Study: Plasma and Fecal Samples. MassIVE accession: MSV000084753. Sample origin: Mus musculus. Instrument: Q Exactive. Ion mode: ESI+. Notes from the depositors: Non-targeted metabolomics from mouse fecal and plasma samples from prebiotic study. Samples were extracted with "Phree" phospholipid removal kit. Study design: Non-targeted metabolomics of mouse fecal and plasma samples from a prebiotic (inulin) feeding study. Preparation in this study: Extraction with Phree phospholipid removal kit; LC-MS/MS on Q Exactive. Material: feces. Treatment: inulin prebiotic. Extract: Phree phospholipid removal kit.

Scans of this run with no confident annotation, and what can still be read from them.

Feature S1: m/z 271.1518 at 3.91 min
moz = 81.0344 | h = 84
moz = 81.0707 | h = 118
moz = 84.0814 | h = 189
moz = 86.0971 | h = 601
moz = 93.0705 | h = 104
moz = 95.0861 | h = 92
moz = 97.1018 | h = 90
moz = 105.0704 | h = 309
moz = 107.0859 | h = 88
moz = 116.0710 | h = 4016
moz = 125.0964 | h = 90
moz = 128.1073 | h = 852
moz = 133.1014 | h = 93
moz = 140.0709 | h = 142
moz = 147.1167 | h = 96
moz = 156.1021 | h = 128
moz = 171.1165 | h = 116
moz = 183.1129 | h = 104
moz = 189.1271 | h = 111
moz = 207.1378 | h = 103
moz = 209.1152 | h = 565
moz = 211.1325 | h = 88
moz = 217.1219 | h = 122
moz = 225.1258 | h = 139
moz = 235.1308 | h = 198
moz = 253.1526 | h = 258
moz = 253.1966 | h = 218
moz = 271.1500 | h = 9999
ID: Small ions: 128.1073 C7H14NO+, 105.0704 C8H9+, 86.0971 C5H12N+.

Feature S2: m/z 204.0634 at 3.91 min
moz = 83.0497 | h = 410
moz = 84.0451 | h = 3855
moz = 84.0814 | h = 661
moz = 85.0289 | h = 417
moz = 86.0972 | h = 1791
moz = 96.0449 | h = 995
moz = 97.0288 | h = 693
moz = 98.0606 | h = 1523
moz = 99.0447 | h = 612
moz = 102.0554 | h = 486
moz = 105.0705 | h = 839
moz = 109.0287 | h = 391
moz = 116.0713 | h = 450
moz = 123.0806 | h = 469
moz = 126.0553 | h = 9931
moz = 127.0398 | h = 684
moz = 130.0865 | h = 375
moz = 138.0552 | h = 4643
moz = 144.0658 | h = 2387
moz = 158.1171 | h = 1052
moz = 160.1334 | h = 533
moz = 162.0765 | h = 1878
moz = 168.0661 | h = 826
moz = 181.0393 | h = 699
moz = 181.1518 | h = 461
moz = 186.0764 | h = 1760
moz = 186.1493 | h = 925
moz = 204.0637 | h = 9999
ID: Small ions: 168.0661 C8H10NO3+, 138.0552 C7H8NO2+, 126.0553 C6H8NO2+, 105.0705 C8H9+, 98.0606 C5H8NO+, 97.0288 C5H5O2+, 96.0449 C5H6NO+, 84.0451 C4H6NO+. Possible markers: 84.0451 (glutamate or glutamine fragment).

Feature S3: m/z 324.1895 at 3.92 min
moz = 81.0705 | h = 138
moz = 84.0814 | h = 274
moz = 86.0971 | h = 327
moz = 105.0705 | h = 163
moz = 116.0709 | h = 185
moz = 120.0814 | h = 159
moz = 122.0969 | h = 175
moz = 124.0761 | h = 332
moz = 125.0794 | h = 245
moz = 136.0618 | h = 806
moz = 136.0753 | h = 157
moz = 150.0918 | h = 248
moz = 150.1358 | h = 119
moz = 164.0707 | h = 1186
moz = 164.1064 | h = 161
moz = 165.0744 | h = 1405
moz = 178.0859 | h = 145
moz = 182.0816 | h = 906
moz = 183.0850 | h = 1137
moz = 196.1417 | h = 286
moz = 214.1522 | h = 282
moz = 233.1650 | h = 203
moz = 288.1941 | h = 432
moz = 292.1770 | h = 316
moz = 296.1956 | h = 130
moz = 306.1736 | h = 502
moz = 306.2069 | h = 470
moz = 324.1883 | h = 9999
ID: Ion formula probably C14H27N3NaO4+. Another ion of the same compound would help confirm this. (p = 0.66)

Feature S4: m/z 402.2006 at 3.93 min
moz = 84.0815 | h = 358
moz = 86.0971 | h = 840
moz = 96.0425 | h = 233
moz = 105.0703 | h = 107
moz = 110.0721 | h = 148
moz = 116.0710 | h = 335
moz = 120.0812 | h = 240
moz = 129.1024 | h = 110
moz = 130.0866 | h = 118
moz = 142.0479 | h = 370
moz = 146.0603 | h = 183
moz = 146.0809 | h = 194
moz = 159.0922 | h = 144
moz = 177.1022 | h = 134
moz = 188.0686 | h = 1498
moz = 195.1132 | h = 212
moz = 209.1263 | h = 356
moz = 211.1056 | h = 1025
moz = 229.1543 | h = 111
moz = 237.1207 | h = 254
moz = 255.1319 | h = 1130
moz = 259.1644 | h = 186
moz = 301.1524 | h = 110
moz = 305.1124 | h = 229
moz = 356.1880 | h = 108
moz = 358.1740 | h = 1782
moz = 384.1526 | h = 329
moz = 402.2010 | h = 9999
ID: Peaks explained: 358.1740 C17H25N3NaO4+, 255.1319 C10H20N2NaO4+, 211.1056 C8H16N2NaO3+, 188.0686 C9H11NNaO2+. Tentatively Ile-Thr-Phe, CCC(C)C(N)C(=O)NC(C(=O)NC(Cc1ccccc1)C(=O)O)C(C)O or a related isomer (C19H29N3O5, [M+Na]+). Class: Polypeptides. (p = 0.52)

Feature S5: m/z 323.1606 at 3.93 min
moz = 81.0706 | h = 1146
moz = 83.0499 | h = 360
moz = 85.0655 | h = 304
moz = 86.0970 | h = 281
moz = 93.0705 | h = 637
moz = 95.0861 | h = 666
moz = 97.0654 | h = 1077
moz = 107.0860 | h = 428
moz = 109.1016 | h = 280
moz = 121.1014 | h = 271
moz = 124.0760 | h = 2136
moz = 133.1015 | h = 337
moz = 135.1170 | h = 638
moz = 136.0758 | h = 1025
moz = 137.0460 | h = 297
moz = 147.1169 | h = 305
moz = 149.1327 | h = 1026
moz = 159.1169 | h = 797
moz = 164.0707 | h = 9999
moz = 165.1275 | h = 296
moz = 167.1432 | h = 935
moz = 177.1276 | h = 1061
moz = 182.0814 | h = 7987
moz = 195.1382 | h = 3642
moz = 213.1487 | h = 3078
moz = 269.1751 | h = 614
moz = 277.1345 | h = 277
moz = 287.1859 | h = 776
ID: Ion formula probably C16H23N2O5+. A better scan would help confirm this. (p = 0.65)

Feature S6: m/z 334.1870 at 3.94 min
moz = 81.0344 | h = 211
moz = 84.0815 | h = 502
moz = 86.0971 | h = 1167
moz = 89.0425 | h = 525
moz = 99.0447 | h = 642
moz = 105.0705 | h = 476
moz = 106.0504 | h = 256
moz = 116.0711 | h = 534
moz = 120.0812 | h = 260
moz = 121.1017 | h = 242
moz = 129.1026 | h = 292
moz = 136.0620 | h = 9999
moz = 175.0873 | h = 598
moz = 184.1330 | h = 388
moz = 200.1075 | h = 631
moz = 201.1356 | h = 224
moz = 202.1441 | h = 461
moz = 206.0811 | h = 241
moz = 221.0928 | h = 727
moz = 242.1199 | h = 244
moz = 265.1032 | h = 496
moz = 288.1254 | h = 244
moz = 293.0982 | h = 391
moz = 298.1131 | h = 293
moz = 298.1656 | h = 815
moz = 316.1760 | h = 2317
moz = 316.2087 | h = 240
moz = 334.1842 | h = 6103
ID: Ranked ion formulas (unconfirmed): C16H24N5O3+, score 0.39. Neutral losses: H2O to 316.1760. Small ions: 136.0620 C5H6N5+, 116.0711 C5H10NO2+, 99.0447 C5H7O2+, 86.0971 C5H12N+, 84.0815 C5H10N+. Possible markers: 136.0620 (protonated adenine).

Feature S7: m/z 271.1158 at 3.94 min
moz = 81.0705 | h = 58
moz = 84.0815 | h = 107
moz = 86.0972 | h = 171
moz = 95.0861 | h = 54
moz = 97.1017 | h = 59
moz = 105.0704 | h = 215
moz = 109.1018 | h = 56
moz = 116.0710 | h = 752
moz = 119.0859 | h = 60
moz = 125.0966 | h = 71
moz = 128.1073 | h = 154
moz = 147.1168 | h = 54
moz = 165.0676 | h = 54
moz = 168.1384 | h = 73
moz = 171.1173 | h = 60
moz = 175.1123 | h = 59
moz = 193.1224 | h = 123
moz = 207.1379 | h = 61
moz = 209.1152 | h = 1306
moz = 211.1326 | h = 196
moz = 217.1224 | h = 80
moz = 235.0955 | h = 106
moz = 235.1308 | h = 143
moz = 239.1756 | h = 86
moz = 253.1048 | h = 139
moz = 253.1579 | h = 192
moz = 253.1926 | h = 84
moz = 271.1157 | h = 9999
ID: Neutral losses: H2O to 253.1048. Small ions: 128.1073 C7H14NO+, 125.0966 C8H13O+, 116.0710 C5H10NO2+, 105.0704 C8H9+, 86.0972 C5H12N+, 84.0815 C5H10N+.

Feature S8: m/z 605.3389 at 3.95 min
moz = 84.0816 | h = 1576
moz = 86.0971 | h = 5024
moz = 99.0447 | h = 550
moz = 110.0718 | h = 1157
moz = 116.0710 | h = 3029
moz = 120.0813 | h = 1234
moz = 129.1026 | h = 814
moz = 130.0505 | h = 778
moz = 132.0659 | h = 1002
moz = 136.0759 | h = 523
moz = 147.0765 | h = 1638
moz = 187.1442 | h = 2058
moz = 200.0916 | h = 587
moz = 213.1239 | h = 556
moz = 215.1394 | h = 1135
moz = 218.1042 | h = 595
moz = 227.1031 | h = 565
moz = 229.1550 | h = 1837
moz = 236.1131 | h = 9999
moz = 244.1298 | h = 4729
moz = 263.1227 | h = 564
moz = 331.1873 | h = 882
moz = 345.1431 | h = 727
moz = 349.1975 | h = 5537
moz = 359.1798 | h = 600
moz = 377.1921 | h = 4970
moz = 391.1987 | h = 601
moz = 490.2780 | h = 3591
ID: C27H49N4O11+; most likely C27H48N4O11 as [M+H]+. No structure assigned. A better scan would help confirm this. (p = 0.77)

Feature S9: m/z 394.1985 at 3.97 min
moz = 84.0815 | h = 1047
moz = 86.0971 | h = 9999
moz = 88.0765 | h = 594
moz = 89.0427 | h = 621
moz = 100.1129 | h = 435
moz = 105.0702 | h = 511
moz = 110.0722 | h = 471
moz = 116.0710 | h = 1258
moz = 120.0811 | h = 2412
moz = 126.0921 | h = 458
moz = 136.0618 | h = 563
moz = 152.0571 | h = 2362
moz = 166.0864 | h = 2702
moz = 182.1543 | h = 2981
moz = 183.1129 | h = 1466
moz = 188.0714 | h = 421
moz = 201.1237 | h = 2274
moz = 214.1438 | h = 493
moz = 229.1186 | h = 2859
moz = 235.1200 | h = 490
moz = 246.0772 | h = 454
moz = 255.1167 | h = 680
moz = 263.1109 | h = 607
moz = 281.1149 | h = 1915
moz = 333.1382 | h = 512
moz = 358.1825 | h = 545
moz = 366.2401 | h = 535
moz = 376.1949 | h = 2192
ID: Peaks explained: 229.1186 C10H17N2O4+, 201.1237 C9H17N2O3+, 182.1543 C11H20NO+, 166.0864 C9H12NO2+, 120.0811 C8H10N+, 86.0971 C5H12N+. C19H28N3O6+; most likely C19H27N3O6 as [M+H]+. No structure assigned. (p = 0.80).
Ranked candidates for C19H27N3O6 [M+H]+: 20% Leu-Asp-Phe, CC(C)CC(N)C(=O)NC(CC(=O)O)C(=O)NC(Cc1ccccc1)C(=O)O; 14% Asp-Leu-Phe, CC(C)CC(NC(=O)C(N)CC(=O)O)C(=O)NC(Cc1ccccc1)C(=O)O; 8% Asp-Ile-Phe, CCC(C)C(NC(=O)C(N)CC(=O)O)C(=O)NC(Cc1ccccc1)C(=O)O; 6% Ile-Asp-Phe, CCC(C)C(N)C(=O)NC(CC(=O)O)C(=O)NC(Cc1ccccc1)C(=O)O; 52% not listed

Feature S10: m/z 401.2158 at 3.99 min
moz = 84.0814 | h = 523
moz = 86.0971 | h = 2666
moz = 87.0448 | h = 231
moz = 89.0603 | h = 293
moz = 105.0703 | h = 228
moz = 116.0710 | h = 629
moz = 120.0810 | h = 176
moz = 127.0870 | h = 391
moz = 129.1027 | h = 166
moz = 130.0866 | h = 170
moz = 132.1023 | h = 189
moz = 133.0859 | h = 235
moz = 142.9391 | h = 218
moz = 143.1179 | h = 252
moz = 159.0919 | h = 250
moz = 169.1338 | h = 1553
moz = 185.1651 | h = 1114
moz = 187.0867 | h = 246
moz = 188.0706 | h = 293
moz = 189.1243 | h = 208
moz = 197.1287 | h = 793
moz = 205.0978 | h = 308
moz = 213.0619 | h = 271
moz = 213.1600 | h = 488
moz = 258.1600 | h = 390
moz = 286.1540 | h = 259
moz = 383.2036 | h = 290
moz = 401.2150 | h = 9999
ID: Ranked ion formulas (unconfirmed): C16H29N6O6+, score 0.09. Small ions: 159.0919 C10H11N2+, 127.0870 C6H11N2O+, 116.0710 C5H10NO2+, 105.0703 C8H9+, 89.0603 C4H9O2+, 87.0448 C4H7O2+, 86.0971 C5H12N+, 84.0814 C5H10N+. Possible markers: 86.0971 (leucine or isoleucine immonium), 84.0814 (lysine or pipecolate immonium).

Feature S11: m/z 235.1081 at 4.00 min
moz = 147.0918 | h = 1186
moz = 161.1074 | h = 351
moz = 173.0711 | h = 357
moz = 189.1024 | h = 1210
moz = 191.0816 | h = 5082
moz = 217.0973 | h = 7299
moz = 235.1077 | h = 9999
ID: Peaks explained: 217.0973 C12H13N2O2+, 191.0816 C10H11N2O2+. Tentatively 4-(2-hydroxyethyl)-6,7-dimethyl-1H-quinoxaline-2,3-dione, Cc1cc2[nH]c(=O)c(=O)n(CCO)c2cc1C (C12H14N2O3, [M+H]+). (p = 0.56).
Ranked candidates for C12H14N2O3 [M+H]+: 56% 4-(2-hydroxyethyl)-6,7-dimethyl-1H-quinoxaline-2,3-dione, Cc1cc2[nH]c(=O)c(=O)n(CCO)c2cc1C; 44% not listed

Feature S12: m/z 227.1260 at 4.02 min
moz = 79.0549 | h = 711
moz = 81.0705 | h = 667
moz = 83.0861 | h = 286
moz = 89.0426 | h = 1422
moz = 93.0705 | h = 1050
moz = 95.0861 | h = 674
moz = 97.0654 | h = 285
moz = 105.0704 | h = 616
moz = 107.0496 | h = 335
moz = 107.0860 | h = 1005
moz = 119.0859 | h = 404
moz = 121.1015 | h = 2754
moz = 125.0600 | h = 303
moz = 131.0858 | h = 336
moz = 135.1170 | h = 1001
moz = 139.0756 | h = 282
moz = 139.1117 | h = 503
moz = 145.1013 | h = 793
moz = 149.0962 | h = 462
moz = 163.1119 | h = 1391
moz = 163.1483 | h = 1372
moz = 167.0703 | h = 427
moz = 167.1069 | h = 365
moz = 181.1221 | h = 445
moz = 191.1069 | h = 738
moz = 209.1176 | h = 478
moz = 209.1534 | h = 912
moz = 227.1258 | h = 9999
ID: Ion formula probably C10H20NaO4+. This spectrum alone may not be enough to confirm it. (p = 0.68)

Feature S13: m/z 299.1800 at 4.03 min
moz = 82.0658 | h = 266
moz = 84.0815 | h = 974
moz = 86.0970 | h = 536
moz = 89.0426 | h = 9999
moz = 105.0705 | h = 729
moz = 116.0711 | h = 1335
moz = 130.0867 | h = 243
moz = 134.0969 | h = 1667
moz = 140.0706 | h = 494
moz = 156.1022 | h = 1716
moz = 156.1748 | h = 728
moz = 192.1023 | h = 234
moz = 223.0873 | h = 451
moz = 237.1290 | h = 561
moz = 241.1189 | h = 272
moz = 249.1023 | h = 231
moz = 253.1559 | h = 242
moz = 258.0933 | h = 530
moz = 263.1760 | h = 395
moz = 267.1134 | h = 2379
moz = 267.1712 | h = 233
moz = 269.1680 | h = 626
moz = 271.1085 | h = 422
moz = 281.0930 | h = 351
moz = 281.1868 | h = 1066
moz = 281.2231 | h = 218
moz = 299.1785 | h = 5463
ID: Small ions: 156.1748 C10H22N+, 156.1022 C8H14NO2+, 134.0969 C9H12N+, 116.0711 C5H10NO2+, 105.0705 C8H9+, 86.0970 C5H12N+, 84.0815 C5H10N+.

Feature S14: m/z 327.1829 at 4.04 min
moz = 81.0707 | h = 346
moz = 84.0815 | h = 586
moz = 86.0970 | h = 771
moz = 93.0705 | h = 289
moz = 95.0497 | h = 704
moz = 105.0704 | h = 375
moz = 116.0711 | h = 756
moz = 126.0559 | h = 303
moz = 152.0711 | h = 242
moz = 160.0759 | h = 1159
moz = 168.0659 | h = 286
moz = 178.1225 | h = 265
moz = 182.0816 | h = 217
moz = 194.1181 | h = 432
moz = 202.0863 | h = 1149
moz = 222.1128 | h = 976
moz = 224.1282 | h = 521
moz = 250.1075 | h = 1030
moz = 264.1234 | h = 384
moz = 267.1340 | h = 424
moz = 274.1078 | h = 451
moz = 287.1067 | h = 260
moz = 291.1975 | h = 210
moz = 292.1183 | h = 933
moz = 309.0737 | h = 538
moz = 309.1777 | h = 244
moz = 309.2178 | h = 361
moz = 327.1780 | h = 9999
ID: Small ions: 126.0559 C6H8NO2+, 116.0711 C5H10NO2+, 105.0704 C8H9+, 95.0497 C6H7O+, 93.0705 C7H9+, 86.0970 C5H12N+, 84.0815 C5H10N+, 81.0707 C6H9+. Possible markers: 86.0970 (leucine or isoleucine immonium), 84.0815 (lysine or pipecolate immonium).

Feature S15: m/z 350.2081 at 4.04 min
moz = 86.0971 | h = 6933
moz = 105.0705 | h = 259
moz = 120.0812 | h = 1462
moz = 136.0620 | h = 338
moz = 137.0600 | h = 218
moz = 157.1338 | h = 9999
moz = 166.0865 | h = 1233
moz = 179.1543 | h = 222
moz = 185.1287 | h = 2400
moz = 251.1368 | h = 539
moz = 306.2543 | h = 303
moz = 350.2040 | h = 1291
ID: [M+H]+ of C18H27N3O4; probably Ile-Ala-Phe, CCC(C)C(N)C(=O)NC(C)C(=O)NC(Cc1ccccc1)C(=O)O or a near isomer. (p = 0.71).
Ranked candidates for C18H27N3O4 [M+H]+: 71% Ile-Ala-Phe, CCC(C)C(N)C(=O)NC(C)C(=O)NC(Cc1ccccc1)C(=O)O; 6% Leu-Ala-Phe, CC(C)CC(N)C(=O)NC(C)C(=O)NC(Cc1ccccc1)C(=O)O; 23% not listed

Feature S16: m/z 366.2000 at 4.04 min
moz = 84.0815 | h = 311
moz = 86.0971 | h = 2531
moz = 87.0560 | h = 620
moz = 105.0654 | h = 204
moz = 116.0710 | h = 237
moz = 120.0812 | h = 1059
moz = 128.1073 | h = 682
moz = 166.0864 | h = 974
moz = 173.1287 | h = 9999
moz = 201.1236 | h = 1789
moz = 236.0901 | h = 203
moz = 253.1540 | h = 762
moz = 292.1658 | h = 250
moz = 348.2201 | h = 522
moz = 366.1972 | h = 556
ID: Assigned ions: 201.1236 C9H17N2O3+, 173.1287 C8H17N2O2+, 86.0971 C5H12N+. Tentatively Ser-Leu-Phe, CC(C)CC(NC(=O)C(N)CO)C(=O)NC(Cc1ccccc1)C(=O)O or a related isomer (C18H27N3O5, [M+H]+). (p = 0.52).
Ranked candidates for C18H27N3O5 [M+H]+: 23% Ser-Ile-Phe, CCC(C)C(NC(=O)C(N)CO)C(=O)NC(Cc1ccccc1)C(=O)O; 13% Ser-Leu-Phe, CC(C)CC(NC(=O)C(N)CO)C(=O)NC(Cc1ccccc1)C(=O)O; 64% not listed

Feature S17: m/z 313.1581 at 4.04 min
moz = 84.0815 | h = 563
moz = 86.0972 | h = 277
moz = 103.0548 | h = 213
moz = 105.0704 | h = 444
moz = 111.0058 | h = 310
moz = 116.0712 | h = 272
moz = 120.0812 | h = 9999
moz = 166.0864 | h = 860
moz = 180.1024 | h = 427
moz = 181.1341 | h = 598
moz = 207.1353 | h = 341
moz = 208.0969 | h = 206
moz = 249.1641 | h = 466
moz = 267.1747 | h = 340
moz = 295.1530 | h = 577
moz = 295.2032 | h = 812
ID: Ranked ion formulas (unconfirmed): C15H25N2O3S+, score 0.43. Small ions: 120.0812 C8H10N+, 84.0815 C5H10N+. Possible markers: 120.0812 (phenylalanine immonium).

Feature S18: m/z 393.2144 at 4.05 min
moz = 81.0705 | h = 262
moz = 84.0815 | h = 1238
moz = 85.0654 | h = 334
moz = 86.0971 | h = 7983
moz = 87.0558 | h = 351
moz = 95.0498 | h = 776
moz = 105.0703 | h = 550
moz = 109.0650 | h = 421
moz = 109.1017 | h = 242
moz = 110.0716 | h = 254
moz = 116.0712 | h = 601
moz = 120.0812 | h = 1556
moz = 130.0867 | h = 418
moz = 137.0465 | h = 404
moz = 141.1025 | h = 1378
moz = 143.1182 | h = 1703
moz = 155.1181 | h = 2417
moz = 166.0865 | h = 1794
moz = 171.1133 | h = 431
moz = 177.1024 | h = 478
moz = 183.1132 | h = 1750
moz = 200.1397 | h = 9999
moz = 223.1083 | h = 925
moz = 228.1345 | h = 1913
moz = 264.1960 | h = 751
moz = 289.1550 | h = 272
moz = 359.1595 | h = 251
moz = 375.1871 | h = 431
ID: Assigned ions: 228.1345 C10H18N3O3+, 200.1397 C9H18N3O2+, 183.1132 C9H15N2O2+, 166.0865 C9H12NO2+, 155.1181 C8H15N2O+, 86.0971 C5H12N+. Tentatively Asn-Ile-Phe, CCC(C)C(NC(=O)C(N)CC(N)=O)C(=O)NC(Cc1ccccc1)C(=O)O or a related isomer (C19H28N4O5, [M+H]+). Class: Polypeptides. (p = 0.52).
Ranked candidates for C19H28N4O5 [M+H]+: 9% Asn-Ile-Phe, CCC(C)C(NC(=O)C(N)CC(N)=O)C(=O)NC(Cc1ccccc1)C(=O)O; 8% Asn-Leu-Phe, CC(C)CC(NC(=O)C(N)CC(N)=O)C(=O)NC(Cc1ccccc1)C(=O)O; 83% not listed

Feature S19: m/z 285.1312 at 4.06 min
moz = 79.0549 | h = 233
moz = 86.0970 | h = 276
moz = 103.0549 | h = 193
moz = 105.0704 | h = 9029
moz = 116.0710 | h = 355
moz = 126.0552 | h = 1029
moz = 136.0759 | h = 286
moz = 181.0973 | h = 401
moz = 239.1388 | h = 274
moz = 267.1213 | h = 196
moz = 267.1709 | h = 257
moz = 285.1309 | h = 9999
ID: Ion formula probably C12H22NaO6+. (p = 0.60)
